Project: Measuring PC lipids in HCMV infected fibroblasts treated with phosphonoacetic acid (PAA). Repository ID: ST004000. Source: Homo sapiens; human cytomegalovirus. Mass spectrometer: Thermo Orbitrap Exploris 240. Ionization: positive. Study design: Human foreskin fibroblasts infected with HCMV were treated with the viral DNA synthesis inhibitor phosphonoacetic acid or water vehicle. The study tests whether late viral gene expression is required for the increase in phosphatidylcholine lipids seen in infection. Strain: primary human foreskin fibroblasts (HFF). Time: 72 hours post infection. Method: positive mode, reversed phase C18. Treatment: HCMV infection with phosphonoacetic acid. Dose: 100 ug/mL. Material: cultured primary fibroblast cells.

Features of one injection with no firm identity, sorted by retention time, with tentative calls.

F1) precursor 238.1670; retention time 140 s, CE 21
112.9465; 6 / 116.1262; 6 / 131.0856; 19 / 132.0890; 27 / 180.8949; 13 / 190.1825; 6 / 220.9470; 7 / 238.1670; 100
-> The ion is C18H21+. The selected precursor is its M+1 isotope peak.

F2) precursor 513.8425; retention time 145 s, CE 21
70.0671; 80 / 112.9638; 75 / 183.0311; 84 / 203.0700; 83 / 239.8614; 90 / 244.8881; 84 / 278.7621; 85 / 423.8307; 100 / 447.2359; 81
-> Likely inorganic or metal-containing ion. This scan alone may not settle the call.

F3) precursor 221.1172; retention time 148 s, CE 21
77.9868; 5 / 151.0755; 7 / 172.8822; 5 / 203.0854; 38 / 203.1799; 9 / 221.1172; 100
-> Ion formula probably C13H17O3+. This scan alone may not settle the call. The spectrum may be mixed.

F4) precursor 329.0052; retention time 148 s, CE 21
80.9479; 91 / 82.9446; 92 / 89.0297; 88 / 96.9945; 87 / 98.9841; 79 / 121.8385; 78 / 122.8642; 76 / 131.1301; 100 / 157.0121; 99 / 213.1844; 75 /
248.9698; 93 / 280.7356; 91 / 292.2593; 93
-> Ion formula probably C9H19Cl3O4P+. The selected precursor is its M+2 isotope peak. The spectrum may be mixed.

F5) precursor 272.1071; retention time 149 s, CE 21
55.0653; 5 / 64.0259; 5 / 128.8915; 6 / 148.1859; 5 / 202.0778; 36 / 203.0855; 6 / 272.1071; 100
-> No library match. Ranked ion formulas (unconfirmed): C19H14NO+, score 0.76. If right, neutral C19H13NO, [M+H]+.

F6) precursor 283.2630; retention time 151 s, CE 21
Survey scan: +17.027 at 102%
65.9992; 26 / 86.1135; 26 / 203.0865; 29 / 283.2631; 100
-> Ion formula probably C18H35O2+.

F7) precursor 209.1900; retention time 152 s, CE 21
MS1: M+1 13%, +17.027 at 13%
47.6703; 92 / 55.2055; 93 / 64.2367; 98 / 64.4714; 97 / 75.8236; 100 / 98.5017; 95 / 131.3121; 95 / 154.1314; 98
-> The ion is C14H25O+. This scan alone may not settle the call. Much of the strong signal is not assigned to this ion.

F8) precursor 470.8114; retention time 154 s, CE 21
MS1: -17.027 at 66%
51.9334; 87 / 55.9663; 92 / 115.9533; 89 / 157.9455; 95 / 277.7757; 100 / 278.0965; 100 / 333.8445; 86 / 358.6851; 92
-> Likely inorganic or metal-containing ion.

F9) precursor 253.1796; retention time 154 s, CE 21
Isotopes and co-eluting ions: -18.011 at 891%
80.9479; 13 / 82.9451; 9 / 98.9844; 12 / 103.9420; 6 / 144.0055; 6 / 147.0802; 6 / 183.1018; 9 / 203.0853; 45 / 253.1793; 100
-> Ion formula probably C15H25O3+. Another ion of the same compound would help confirm this.

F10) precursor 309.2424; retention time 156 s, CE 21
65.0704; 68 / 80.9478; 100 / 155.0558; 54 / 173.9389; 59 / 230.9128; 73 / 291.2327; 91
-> Ion formula probably C19H33O3+. Another ion of the same compound would help confirm this. The spectrum may be mixed.

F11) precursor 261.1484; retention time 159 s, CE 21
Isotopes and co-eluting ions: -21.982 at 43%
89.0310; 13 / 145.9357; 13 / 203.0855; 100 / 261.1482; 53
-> The ion is C16H21O3+. Another ion of the same compound would help confirm this.

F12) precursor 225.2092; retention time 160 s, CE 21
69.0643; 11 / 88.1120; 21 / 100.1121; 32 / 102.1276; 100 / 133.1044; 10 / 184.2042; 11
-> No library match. Formula: undetermined. The spectrum may be mixed.

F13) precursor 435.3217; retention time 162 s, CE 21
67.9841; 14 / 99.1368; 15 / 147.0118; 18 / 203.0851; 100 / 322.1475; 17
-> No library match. Ranked ion formulas (unconfirmed): C25H43N2O4+, score 0.23.

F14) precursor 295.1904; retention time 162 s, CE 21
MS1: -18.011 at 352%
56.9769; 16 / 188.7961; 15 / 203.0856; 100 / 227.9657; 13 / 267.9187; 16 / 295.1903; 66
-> Ion formula probably C17H27O4+. Another ion of the same compound would help confirm this. Much of the strong signal is not assigned to this ion.

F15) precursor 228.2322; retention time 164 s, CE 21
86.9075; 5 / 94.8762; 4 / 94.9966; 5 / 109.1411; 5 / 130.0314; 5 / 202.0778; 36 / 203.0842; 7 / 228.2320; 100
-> Ion formula probably C14H30NO+. This scan alone may not settle the call.

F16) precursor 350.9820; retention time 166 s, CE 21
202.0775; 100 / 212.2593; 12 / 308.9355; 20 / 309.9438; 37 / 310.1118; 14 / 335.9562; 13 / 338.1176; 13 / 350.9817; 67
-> Likely inorganic or metal-containing ion.
